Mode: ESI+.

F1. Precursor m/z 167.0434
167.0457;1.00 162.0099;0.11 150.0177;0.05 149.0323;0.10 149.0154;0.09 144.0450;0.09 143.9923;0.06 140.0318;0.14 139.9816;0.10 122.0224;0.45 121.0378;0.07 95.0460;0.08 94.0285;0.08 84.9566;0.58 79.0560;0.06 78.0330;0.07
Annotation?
Mass differences fit H2O to 149.0323, HCN to 140.0318, CH3NO to 122.0224, CH2O2 to 121.0378. Fragments with one fitting formula: 78.0330 C5H4N+. RT = 1.2 min

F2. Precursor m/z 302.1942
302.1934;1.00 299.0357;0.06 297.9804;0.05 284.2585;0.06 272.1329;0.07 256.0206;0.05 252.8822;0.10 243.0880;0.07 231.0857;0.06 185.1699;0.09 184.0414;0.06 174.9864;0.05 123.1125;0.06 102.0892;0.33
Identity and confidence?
Ion formula probably C15H28NO5+. A better scan would help confirm this. RT = 1.7 min

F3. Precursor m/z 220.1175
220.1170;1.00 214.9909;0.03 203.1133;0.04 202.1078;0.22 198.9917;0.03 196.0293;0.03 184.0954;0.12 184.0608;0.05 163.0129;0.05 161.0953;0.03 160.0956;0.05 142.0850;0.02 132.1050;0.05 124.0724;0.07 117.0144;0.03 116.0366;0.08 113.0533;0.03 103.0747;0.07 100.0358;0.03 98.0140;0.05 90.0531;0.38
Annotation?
The ion is C9H18NO5+. A better scan would help confirm this. RT = 0.9 min

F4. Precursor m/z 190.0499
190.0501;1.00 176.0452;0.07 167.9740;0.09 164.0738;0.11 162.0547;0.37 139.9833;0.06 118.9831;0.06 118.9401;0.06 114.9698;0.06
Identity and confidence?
Tentatively Kynurenic acid, O=C(O)c1cc(=O)c2ccccc2[nH]1 (C10H7NO3, [M+H]+). RT = 2.0 min

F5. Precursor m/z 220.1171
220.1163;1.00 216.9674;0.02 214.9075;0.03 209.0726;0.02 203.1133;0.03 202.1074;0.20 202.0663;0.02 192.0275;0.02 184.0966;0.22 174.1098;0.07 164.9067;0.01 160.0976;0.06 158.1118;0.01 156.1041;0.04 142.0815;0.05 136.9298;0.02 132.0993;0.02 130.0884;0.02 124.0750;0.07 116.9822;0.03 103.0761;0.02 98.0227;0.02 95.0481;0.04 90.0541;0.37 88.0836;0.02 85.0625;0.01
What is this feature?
Main product ions: 202.1074 C9H16NO4+, 184.0966 C9H14NO3+, 124.0750 C7H10NO+, 90.0541 C3H8NO2+. [M+H]+ of C9H17NO5, probably pantothenic acid, CC(C)(CO)C(O)C(=O)NCCC(=O)O. RT = 0.9 min.
Structure candidates for C9H17NO5 [M+H]+, most likely first: pantothenic acid, CC(C)(CO)C(O)C(=O)NCCC(=O)O, p=0.82; not listed, p=0.18

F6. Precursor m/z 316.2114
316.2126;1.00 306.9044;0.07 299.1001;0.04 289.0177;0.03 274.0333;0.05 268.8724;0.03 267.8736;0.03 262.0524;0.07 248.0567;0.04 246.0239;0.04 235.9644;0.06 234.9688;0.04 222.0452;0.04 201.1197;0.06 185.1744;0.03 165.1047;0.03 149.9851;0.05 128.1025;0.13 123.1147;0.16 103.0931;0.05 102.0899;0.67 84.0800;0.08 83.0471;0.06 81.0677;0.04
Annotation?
The ion is C16H30NO5+. A better scan would help confirm this. RT = 2.4 min

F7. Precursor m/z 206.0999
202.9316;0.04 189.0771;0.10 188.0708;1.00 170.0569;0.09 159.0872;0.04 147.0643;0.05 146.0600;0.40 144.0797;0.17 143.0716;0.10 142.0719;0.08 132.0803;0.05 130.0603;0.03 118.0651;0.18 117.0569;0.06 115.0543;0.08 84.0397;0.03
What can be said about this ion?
[M+H]+ of C11H12N2O2, probably Tryptophan, NC(Cc1c[nH]c2ccccc12)C(=O)O. The selected precursor is its M+1 isotope peak. RT = 1.6 min

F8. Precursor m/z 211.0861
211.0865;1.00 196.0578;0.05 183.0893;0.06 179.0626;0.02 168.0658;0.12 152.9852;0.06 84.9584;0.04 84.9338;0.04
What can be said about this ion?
Ion formula probably C13H11N2O+. RT = 1.9 min

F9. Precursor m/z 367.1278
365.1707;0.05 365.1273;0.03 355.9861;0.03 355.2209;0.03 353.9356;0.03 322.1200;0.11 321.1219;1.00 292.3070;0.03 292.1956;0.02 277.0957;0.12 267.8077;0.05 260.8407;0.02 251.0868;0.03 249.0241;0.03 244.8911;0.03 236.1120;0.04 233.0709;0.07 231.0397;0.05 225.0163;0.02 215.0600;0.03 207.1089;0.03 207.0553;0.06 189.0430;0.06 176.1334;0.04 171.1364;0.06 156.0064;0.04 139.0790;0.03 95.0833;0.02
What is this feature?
Likely formula C20H18N2O5 ([M+H]+, ion C20H19N2O5+). A better scan would help confirm this. RT = 2.2 min

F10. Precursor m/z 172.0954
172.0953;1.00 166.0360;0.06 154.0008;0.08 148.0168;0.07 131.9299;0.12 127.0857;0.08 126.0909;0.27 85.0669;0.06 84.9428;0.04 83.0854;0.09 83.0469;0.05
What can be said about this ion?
Mass differences fit CH2O2 to 126.0909. Fragments with one fitting formula: 83.0854 C6H11+. RT = 2.3 min

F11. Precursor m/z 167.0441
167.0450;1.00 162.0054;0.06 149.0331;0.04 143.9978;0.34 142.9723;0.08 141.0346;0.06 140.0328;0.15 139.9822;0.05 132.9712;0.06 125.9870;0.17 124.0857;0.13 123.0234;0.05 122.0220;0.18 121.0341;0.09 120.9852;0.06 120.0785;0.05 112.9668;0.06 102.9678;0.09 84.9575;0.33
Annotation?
The ion is C7H7N2O3+. A better scan would help confirm this. Some main peaks are unassigned, so the spectrum may be mixed. RT = 1.1 min

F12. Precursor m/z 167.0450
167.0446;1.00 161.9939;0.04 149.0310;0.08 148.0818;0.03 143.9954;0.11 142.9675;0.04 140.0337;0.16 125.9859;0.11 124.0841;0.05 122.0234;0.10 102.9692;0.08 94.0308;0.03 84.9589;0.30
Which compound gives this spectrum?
Ion formula probably C7H7N2O3+. A better scan would help confirm this. RT = 1.1 min

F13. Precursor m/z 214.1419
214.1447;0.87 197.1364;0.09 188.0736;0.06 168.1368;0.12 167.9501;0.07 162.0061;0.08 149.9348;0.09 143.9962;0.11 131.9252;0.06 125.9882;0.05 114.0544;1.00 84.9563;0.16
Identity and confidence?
Mass differences fit CH2O2 to 168.1368. Fragments with one fitting formula: 114.0544 C5H8NO2+. RT = 1.1 min

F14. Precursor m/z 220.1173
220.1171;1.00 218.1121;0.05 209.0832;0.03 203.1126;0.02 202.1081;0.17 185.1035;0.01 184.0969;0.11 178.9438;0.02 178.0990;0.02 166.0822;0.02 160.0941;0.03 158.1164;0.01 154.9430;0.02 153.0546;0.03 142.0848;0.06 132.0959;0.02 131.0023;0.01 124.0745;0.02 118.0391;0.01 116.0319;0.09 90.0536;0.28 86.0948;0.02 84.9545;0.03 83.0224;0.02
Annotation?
The ion is C9H18NO5+. A better scan would help confirm this. RT = 1.0 min

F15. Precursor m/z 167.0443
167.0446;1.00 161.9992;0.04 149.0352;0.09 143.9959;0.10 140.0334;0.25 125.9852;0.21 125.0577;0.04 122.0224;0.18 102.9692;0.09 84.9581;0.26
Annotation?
Assigned ions: 149.0352 C7H5N2O2+, 140.0334 C6H6NO3+, 122.0224 C6H4NO2+. Likely formula C7H6N2O3 ([M+H]+, ion C7H7N2O3+). RT = 1.1 min

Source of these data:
Source: Homo sapiens
Instrument: maXis
Study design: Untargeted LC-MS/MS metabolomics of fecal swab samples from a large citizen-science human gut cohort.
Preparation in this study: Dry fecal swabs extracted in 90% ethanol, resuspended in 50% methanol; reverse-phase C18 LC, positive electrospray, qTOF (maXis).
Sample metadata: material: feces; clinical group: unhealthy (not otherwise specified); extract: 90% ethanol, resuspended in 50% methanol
Title: AmericanGut3K dataset
